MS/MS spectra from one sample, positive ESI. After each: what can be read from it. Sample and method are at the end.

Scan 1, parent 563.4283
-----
309.2042 ... 172 "C16H30NaO4+"
310.2095 ... 39
351.2471 ... 38
365.2658 ... 39 "C20H38NaO4+"
379.2815 ... 89 "C21H40NaO4+"
380.2865 ... 38
419.3142 ... 96 "C24H44NaO4+"
420.3158 ... 33
561.3967 ... 229
563.4285 ... 999 "C32H60NaO6+ (precursor)"
-----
Best ion formula, uncertain: C32H60NaO6+. Observed at 6.9 min.

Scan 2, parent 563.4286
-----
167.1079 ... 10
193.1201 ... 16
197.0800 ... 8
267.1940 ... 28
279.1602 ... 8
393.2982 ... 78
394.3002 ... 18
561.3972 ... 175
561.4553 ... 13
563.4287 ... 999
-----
Ion C32H60NaO6+, likely [M+Na]+ of C32H60O6; structure open. Observed at 7.5 min.

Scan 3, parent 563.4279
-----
167.1013 ... 7
191.0719 ... 6
251.1247 ... 17 "C12H20NaO4+"
267.1934 ... 17 "C14H28NaO3+"
393.2961 ... 147 "C22H42NaO4+"
394.3022 ... 36
449.3586 ... 22 "C26H50NaO4+"
561.2817 ... 9
561.3970 ... 120
563.4286 ... 999 "C32H60NaO6+ (precursor)"
-----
Ion C32H60NaO6+, likely [M+Na]+ of C32H60O6; structure open. Observed at 7.1 min.

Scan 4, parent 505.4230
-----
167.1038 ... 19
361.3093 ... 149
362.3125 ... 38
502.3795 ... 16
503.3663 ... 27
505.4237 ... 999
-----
Best ion formula, uncertain: C30H58NaO4+. This scan alone may not settle the call. Observed at 7.6 min.

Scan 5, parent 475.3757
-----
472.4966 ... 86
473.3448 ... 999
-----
Ion formula C28H52NaO4+; adduct and structure open. This scan alone may not settle the call. Much of the strong signal is not assigned to this ion. Observed at 6.9 min.

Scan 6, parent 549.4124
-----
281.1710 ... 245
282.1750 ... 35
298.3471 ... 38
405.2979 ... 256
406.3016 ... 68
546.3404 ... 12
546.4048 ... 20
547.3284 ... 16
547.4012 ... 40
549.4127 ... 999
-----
Best ion formula, uncertain: C31H58NaO6+. This scan alone may not settle the call. Observed at 7.2 min.

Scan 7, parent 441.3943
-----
145.1220 ... 999 "C8H17O2+"
149.1326 ... 408 "C11H17+"
153.1278 ... 210 "C10H17O+"
163.1477 ... 296 "C12H19+"
205.1948 ... 275 "C15H25+"
219.2107 ... 363 "C16H27+"
237.2214 ... 425 "C16H29O+"
247.2420 ... 471
255.2317 ... 203 "C16H31O2+"
265.2533 ... 352 "C18H33O+"
-----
Tentatively 9-octadecan-9-yloxy-9-oxononanoic acid, CCCCCCCCCC(CCCCCCCC)OC(=O)CCCCCCCC(=O)O or a related isomer (C27H52O4, [M+H]+). Class: Fatty Acyls. Observed at 6.9 min.

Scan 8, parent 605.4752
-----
189.0901 ... 88 "C12H13O2+"
237.1077 ... 122
281.1726 ... 268 "C14H26NaO4+"
345.2724 ... 87
407.3132 ... 277 "C23H44NaO4+"
421.3290 ... 196 "C24H46NaO4+"
422.3426 ... 89
603.4583 ... 300
603.4943 ... 290
605.4733 ... 999 "C35H66NaO6+ (precursor)"
-----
Best ion formula, uncertain: C35H66NaO6+. This scan alone may not settle the call. Observed at 7.3 min.

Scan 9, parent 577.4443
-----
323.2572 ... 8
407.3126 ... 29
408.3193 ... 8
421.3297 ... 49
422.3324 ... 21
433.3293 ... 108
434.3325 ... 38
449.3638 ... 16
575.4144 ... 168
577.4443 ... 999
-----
Ion formula C33H62NaO6+; adduct and structure open. Observed at 7.3 min.

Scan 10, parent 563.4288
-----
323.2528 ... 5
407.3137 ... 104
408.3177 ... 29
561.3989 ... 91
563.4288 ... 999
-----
Best ion formula, uncertain: C32H60NaO6+. This scan alone may not settle the call. Observed at 7.0 min.

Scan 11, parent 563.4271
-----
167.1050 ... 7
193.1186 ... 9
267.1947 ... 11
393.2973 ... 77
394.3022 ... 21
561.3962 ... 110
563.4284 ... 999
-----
Ion C32H60NaO6+, likely [M+Na]+ of C32H60O6; structure open. Observed at 7.5 min.

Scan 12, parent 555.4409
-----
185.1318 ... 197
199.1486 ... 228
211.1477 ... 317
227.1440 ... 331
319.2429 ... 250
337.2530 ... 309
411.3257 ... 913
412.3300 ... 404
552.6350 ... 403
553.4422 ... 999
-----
Best ion formula, uncertain: C36H59O4+. Observed at 6.9 min.

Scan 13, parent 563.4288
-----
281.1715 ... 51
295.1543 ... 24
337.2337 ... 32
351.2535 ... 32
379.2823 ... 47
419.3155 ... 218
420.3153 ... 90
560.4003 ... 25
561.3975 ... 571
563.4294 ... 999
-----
Best ion formula, uncertain: C32H60NaO6+. Observed at 7.4 min.

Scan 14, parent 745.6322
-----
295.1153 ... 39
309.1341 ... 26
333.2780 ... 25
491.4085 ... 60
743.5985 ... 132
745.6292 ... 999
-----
Best ion formula, uncertain: C45H86NaO6+. Observed at 7.5 min.

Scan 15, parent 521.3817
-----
309.2047 ... 46 "C16H30NaO4+"
323.2198 ... 53 "C17H32NaO4+"
337.2348 ... 54 "C18H34NaO4+"
338.2368 ... 15
351.2514 ... 49 "C19H36NaO4+"
352.2534 ... 11
377.2674 ... 256 "C21H38NaO4+"
378.2699 ... 58
521.3817 ... 999 "C29H54NaO6+ (precursor)"
-----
Ion C29H54NaO6+, likely [M+Na]+ of C29H54O6; structure open. Observed at 6.6 min.

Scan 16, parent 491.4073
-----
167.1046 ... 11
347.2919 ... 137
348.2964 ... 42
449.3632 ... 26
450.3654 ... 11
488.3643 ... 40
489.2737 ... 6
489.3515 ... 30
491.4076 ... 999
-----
Ion formula C29H56NaO4+; adduct and structure open. This ion alone may not settle the call. Observed at 7.3 min.

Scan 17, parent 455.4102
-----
145.1223 ... 999 "C8H17O2+"
149.1318 ... 280 "C11H17+"
153.1269 ... 217 "C10H17O+"
163.1460 ... 200
167.1421 ... 141 "C11H19O+"
181.1566 ... 111
219.2110 ... 554 "C16H27+"
237.2215 ... 536 "C16H29O+"
238.2247 ... 105
255.2321 ... 167 "C16H31O2+"
-----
Ion C28H55O4+, likely [M+H]+ of C28H54O4; structure open. Class: Fatty Acyls. Observed at 7.2 min.
Ranked candidates for C28H54O4 [M+H]+: 2-octanoyloxyicosanoic acid, CCCCCCCCCCCCCCCCCCC(OC(=O)CCCCCCC)C(=O)O (0.07) | 9-octanoyloxyicosanoic acid, CCCCCCCCCCCC(CCCCCCCC(=O)O)OC(=O)CCCCCCC (0.07) | other (0.86)

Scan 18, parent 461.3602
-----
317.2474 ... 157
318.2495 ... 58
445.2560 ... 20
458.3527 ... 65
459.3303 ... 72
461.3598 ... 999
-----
Best ion formula, uncertain: C27H50NaO4+. This scan alone may not settle the call. Observed at 6.6 min.

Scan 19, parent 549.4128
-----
298.3482 ... 12
309.2033 ... 57 "C16H30NaO4+"
323.2191 ... 74 "C17H32NaO4+"
337.2358 ... 70 "C18H34NaO4+"
338.2372 ... 18
351.2512 ... 21 "C19H36NaO4+"
405.2975 ... 281 "C23H42NaO4+"
406.3018 ... 75
489.3934 ... 17 "C31H53O4+"
549.4131 ... 999 "C31H58NaO6+ (precursor)"
-----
Best ion formula, uncertain: C31H58NaO6+. Observed at 7.0 min.

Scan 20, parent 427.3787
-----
145.1223 ... 999 "C8H17O2+"
149.1321 ... 336 "C11H17+"
153.1267 ... 184 "C10H17O+"
163.1470 ... 118
167.1435 ... 150 "C11H19O+"
205.1951 ... 701 "C15H25+"
206.1974 ... 105
223.2061 ... 837 "C15H27O+"
241.2158 ... 425 "C15H29O2+"
242.2191 ... 111
-----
Ion C26H51O4+, likely [M+H]+ of C26H50O4; structure open. Class: Fatty Acyls. Observed at 6.7 min.
Ranked candidates for C26H50O4 [M+H]+: 12-octanoyloxyoctadecanoic acid, CCCCCCCC(=O)OC(CCCCCC)CCCCCCCCCCC(=O)O (0.07) | CCCCCCCCCCCCCCCC(CC(=O)O)OC(=O)CCCCCCC (in silico) (0.05) | other (0.88)

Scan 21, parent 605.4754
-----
317.2113 ... 37 "C20H29O3+"
423.3115 ... 26 "C25H43O5+"
461.3612 ... 117 "C27H50NaO4+"
462.3612 ... 29
465.3489 ... 37
549.4144 ... 35 "C31H58NaO6+"
571.4384 ... 23
603.4004 ... 27
603.4521 ... 24
605.4766 ... 999 "C35H66NaO6+ (precursor)"
-----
Ion C35H66NaO6+, likely [M+Na]+ of C35H66O6; structure open. Observed at 7.1 min.

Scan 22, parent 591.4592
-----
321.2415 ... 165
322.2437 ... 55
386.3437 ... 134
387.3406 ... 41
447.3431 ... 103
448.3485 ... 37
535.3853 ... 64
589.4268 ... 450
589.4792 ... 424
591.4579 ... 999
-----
Best ion formula, uncertain: C34H64NaO6+. This ion alone may not settle the call. Observed at 6.9 min.

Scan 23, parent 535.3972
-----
171.1382 ... 27 "C10H19O2+"
175.1480 ... 13 "C13H19+"
245.2277 ... 25
264.2404 ... 11
393.2980 ... 150 "C22H42NaO4+"
394.2989 ... 47
532.3951 ... 31
533.3695 ... 21
533.4402 ... 12
535.3972 ... 999 "C30H56NaO6+ (precursor)"
-----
Best ion formula, uncertain: C30H56NaO6+. Observed at 6.7 min.

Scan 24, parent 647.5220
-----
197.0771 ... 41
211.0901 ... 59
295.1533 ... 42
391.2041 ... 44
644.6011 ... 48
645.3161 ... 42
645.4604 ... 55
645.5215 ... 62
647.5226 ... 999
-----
Best ion formula, uncertain: C38H72NaO6+. This ion alone may not settle the call. Observed at 7.7 min.

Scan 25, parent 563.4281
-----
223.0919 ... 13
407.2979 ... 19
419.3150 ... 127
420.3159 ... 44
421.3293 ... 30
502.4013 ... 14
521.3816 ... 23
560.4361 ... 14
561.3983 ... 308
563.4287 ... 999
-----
Best ion formula, uncertain: C32H60NaO6+. Observed at 7.0 min.

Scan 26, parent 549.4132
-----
281.1716 ... 16 "C14H26NaO4+"
323.2200 ... 38 "C17H32NaO4+"
337.2353 ... 49 "C18H34NaO4+"
351.2516 ... 33
365.2679 ... 22 "C22H37O4+"
379.2825 ... 13 "C21H40NaO4+"
405.2977 ... 235 "C23H42NaO4+"
406.3015 ... 63
549.4128 ... 999 "C31H58NaO6+ (precursor)"
-----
Ion C31H58NaO6+, likely [M+Na]+ of C31H58O6; structure open. Class: Glycerolipids. Observed at 7.1 min.

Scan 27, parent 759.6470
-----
197.0797 ... 22
253.1367 ... 30
295.1473 ... 23
309.1314 ... 32 "C14H22NaO6+"
311.1494 ... 21
355.2568 ... 23
491.4088 ... 93 "C31H55O4+"
492.4136 ... 50
757.6368 ... 31
759.6470 ... 999 "C46H88NaO6+ (precursor)"
-----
Best ion formula, uncertain: C46H88NaO6+. Observed at 7.2 min.

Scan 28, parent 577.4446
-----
281.1742 ... 35 "C16H25O4+"
407.3139 ... 61 "C23H44NaO4+"
408.3148 ... 19
433.3303 ... 65 "C25H46NaO4+"
434.3331 ... 18
435.3428 ... 22 "C25H48NaO4+"
436.3495 ... 6
575.3259 ... 10
575.4141 ... 131
577.4445 ... 999 "C33H62NaO6+ (precursor)"
-----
Ion formula C33H62NaO6+; adduct and structure open. Class: Glycerolipids. Observed at 7.2 min.

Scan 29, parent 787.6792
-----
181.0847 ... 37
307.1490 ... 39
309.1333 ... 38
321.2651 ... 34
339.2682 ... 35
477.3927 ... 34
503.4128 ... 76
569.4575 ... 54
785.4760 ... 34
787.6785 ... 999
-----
Best ion formula, uncertain: C48H92NaO6+. Observed at 7.3 min.

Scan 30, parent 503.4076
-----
167.1050 ... 8 "C8H16NaO2+"
338.3425 ... 15
339.3437 ... 6
359.2927 ... 158 "C22H40NaO2+"
360.2952 ... 41
501.3751 ... 105
503.4076 ... 999 "C30H56NaO4+ (precursor)"
-----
Ion C30H56NaO4+, likely [M+Na]+ of C30H56O4; structure open. This scan alone may not settle the call. Observed at 7.3 min.
Ranked candidates for C30H56O4 [M+Na]+: CCCCOC(=O)C(CC(C)C)C(C)CC1CCC(CC)(OC(=O)C(CC(C)C)C(C)C)CC1 (0.06) | 10-nonanoyloxyhenicos-11-enoic acid, CCCCCCCCCC=CC(CCCCCCCCC(=O)O)OC(=O)CCCCCCCC (0.04) | other (0.90)

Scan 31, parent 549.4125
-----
167.1031 ... 18
267.1913 ... 18
298.3448 ... 12
323.2596 ... 9
393.2975 ... 151 "C22H42NaO4+"
394.2945 ... 33
546.3989 ... 15
547.3992 ... 18
547.4441 ... 8
549.4128 ... 999 "C31H58NaO6+ (precursor)"
-----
Ion C31H58NaO6+, likely [M+Na]+ of C31H58O6; structure open. Class: Glycerolipids. This scan alone may not settle the call. Observed at 6.9 min.

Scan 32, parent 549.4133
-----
298.3485 ... 48
337.2358 ... 103 "C18H34NaO4+"
351.2479 ... 49
365.2675 ... 96 "C22H37O4+"
379.2846 ... 158 "C23H39O4+"
380.2847 ... 47
405.2965 ... 145 "C23H42NaO4+"
546.4028 ... 61
547.4278 ... 64
549.4128 ... 999 "C31H58NaO6+ (precursor)"
-----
Best ion formula, uncertain: C31H58NaO6+. Observed at 6.7 min.

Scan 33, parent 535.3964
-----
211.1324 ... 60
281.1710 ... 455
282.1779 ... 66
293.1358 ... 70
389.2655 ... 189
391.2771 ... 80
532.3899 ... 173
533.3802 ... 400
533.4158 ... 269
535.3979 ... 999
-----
Best ion formula, uncertain: C30H56NaO6+. This scan alone may not settle the call. Observed at 6.5 min.

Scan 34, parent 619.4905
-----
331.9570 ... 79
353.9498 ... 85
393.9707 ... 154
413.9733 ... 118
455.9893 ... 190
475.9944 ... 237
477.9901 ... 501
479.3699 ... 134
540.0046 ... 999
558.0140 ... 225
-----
Best ion formula, uncertain: C36H68NaO6+. This ion alone may not settle the call. Much of the strong signal is not assigned to this ion. Observed at 7.4 min.

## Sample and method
Mass spectrometer: maXis
Study design: Synthetic mixtures of acyl esters were made by esterification with fatty acids of different chain lengths and analysed by LC-MS/MS to create reference MS/MS spectra. These spectra support reverse metabolomics searches of public data. No biological comparison is designed.
Preparation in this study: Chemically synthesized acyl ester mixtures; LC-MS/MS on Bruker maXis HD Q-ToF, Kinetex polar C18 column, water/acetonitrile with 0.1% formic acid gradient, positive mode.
This injection: method: LC-MS/MS, maXis Q-ToF, positive mode; run type: standard; material: synthetic acyl ester mixture with fatty acid C8:0
Title: Synthetic mixtures of acyl esters
Tags: acyl esters, lipid
